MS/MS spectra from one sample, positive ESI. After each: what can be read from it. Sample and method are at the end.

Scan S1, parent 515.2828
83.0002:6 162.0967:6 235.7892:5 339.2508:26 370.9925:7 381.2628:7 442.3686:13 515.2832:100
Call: C24H44NaO10+; most likely C24H44O10 as [M+Na]+. No structure assigned. RT = 15.9 min

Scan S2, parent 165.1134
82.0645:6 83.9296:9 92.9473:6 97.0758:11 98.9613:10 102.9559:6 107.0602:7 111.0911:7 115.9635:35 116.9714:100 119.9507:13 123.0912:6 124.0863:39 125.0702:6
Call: Tentative composition C8H13N4+. This spectrum alone may not be enough to confirm it. Much of the strong signal is not assigned to this ion. RT = 16.0 min

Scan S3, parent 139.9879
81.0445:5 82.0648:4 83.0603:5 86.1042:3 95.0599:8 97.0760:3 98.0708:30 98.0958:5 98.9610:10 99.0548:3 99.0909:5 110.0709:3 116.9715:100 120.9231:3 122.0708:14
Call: No annotation. RT = 16.1 min

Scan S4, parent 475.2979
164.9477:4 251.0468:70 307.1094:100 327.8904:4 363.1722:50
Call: Ion formula C28H44O4P+; adduct and structure open. RT = 15.7 min

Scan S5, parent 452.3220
83.0853:3 89.0593:49[C4H9O2+] 101.0956:8[C6H13O+] 107.0698:16[C4H11O3+] 111.0437:13[C6H7O2+] 129.0541:2 145.1219:28[C8H17O2+] 155.0699:100[C8H11O3+] 157.0856:20[C8H13O3+] 163.1325:53[C8H19O3+] 173.0804:21[C8H13O4+] 199.0960:3 217.1067:19[C10H17O5+] 255.1588:4 261.1334:11 317.1956:11
Call: Tentatively Bis[2-(2-butoxyethoxy)ethyl] hexandioate, CCCCOCCOCCOC(=O)CCCCC(=O)OCCOCCOCCCC (C22H42O8, [M+NH4]+). Estimated probability 0.70. RT = 15.8 min.
Possible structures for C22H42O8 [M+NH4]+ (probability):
- Bis[2-(2-butoxyethoxy)ethyl] hexandioate, CCCCOCCOCCOC(=O)CCCCC(=O)OCCOCCOCCCC, p=0.70
- none of these, p=0.30

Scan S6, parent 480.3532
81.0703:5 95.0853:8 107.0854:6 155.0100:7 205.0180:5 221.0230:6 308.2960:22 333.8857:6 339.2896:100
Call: Small ions: 107.0854 C8H11+, 95.0853 C7H11+. RT = 15.9 min

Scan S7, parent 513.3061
81.0694:85[C6H9+] 83.0851:20[C6H11+] 85.0279:44[C4H5O2+] 91.0537:11[C7H7+] 93.0694:31[C7H9+] 95.0124:9[C5H3O2+] 95.0850:100[C7H11+] 97.0279:19[C5H5O2+] 97.1007:23[C7H13+] 101.0233:9[C4H5O3+] 103.0386:12[C4H7O3+] 105.0694:14[C8H9+] 107.0850:29[C8H11+] 109.1006:64[C8H13+] 113.0229:25[C5H5O3+] 119.0851:27[C9H11+] 121.1007:35[C9H13+] 123.1164:41[C9H15+] 131.0332:17[C5H7O4+] 133.1008:34[C10H13+] 135.1164:25[C10H15+] 137.1320:15[C10H17+] 141.0178:68[C6H5O4+] 147.1163:31[C11H15+] 149.1322:32[C11H17+] 151.1483:8[C11H19+] 159.0285:14[C6H7O5+] 161.1322:33[C12H17+] 163.1477:23[C12H19+] 169.0502:8 175.1476:23[C13H19+] 177.1635:10[C13H21+] 189.1623:13[C14H21+] 245.2264:40[C18H29+] 263.2367:58[C18H31O+] 337.2740:82
Call: Tentatively CCCCCCCCC=CCCCCCCCC(=O)OCC(O)COC(=O)CC(O)(CC(=O)O)C(=O)O or a related isomer (C27H46O10, [M+H-H2O]+). Class: Fatty Acyls. Estimated probability 0.51. RT = 15.7 min

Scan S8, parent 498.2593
104.1066:13[C5H14NO+] 106.1417:4 176.9927:5[C3H7NaO5P+] 184.0733:33 185.0771:14 186.0782:13 195.0027:100[C3H9NaO6P+] 250.3080:4 304.2627:10[C20H34NO+] 391.0862:4 451.5507:4
Call: Tentatively GP-NAE 18:3, CCC=CCC=CCC=CCCCCCCCC(=O)NCCOP(=O)(O)OCC(O)CO or a related isomer (C23H42NO7P, [M+Na]+). Class: Glycerophospholipids. Estimated probability 0.55. RT = 15.9 min.
Possible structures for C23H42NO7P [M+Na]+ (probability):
- GP-NAE 18:3, CCC=CCC=CCC=CCCCCCCCC(=O)NCCOP(=O)(O)OCC(O)CO, p=0.55
- none of these, p=0.45

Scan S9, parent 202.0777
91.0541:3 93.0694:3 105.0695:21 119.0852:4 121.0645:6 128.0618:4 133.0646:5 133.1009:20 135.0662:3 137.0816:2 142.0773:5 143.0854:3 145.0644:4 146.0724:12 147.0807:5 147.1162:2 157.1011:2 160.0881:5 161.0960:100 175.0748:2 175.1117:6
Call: No confident match or formula. RT = 15.9 min

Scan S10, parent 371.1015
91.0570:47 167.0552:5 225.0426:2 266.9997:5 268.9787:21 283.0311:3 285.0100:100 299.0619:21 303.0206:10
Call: Likely siloxane background ion. Estimated probability 0.95. RT = 16.1 min

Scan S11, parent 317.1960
83.0488:11[C5H7O+] 83.0852:3 89.0237:2 111.0437:15[C6H7O2+] 113.0594:7[C6H9O2+] 121.0282:3 127.0751:17[C7H11O2+] 129.0543:6[C6H9O3+] 137.0600:3 149.0600:5[C9H9O2+] 155.0703:100[C8H11O3+] 173.0811:3 229.1524:2 279.9930:2
Call: Tentative composition C16H29O6+. Estimated probability 0.81. RT = 15.8 min.
Possible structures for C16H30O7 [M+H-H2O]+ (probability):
- 6-[2-[2-(2-butoxyethoxy)ethoxy]ethoxy]-6-oxohexanoic acid, CCCCOCCOCCOCCOC(=O)CCCCC(=O)O, p=0.18
- CCCCOCCOCCOC(=O)CCCCC(=O)OCCO (in silico), p=0.06
- none of these, p=0.76

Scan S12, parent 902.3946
83.0487:4 91.0539:19[C7H7+] 119.0851:100[C9H11+] 169.9709:3 235.1487:3 293.9092:3 315.1157:3 337.0236:7 375.1371:4 377.0553:26[C21H14O5P+] 417.0860:4 455.1017:10 491.3616:3 493.1189:9[C30H22O5P+] 495.1340:9[C30H24O5P+] 531.1340:8[C33H24O5P+] 539.6829:3 571.1661:40[C36H28O5P+] 611.1964:12[C39H32O5P+] 649.2112:31 689.2443:47[C41H41NO5P2+•] 729.2737:12 767.2861:9[C44H49O8P2+] 807.3220:14[C50H51NO5P2+•]
Call: Tentative composition C53H62NO8P2+. This ion alone may not settle the call. Estimated probability 0.68. RT = 15.7 min

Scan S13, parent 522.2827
81.0693:12[C6H9+] 83.0851:5[C6H11+] 88.0386:3 93.0695:2 95.0849:10[C7H11+] 97.0262:2 97.1011:4[C7H13+] 109.1005:8[C8H13+] 119.0845:3 121.1009:5[C9H13+] 123.1165:5[C9H15+] 135.1162:4 137.1321:3 147.1168:5[C11H15+] 149.1328:3 161.1318:4[C12H17+] 163.1472:2 175.1472:4 184.0736:7[C5H15NO4P+] 225.0400:3 245.2258:4 263.2383:4 299.0598:2 300.0634:3 305.2683:4 337.2737:100 350.2674:6[C21H36NO3+] 402.8495:2 408.9818:3 517.0545:2
Call: C24H45NO9P+; most likely C24H44NO9P as [M+H]+. No structure assigned. Class: Glycerophospholipids. Estimated probability 0.97. RT = 15.9 min

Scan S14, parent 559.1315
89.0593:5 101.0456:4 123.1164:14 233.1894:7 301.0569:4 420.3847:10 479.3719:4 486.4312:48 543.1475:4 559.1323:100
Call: Small ions: 123.1164 C9H15+, 89.0593 C4H9O2+. RT = 16.1 min

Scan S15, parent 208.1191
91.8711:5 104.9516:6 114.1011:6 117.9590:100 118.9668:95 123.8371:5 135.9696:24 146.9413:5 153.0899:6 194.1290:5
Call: Likely inorganic or metal-containing ion. Estimated probability 0.80. RT = 16.0 min

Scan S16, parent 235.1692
123.0439:11[C7H7O2+] 163.0752:4 179.1067:100[C11H15O2+ (*c1cc(C=O)cc(C(C)(C)C)c1O)] 219.1381:6[C14H19O2+ (loss of CH4)] 235.1694:66[C15H23O2+ precursor]
Call: [M+H]+ of C15H22O2, probably 3,5-Ditert-butyl-4-hydroxybenzaldehyde, CC(C)(C)c1cc(C=O)cc(C(C)(C)C)c1O. Estimated probability 0.90. RT = 15.8 min.
Possible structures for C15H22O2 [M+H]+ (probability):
- 3,5-Ditert-butyl-4-hydroxybenzaldehyde, CC(C)(C)c1cc(C=O)cc(C(C)(C)C)c1O, p=0.90
- 3,5-Di-tert-butylsalicylaldehyde, CC(C)(C)c1cc(C=O)c(O)c(C(C)(C)C)c1, p=0.05
- none of these, p=0.05

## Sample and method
Instrument: Orbitrap Fusion
This injection: run type: pooled QC; method: HSS T3 reversed-phase LC, positive ESI, Orbitrap Fusion
Project: Sorghum Root Metabolomics
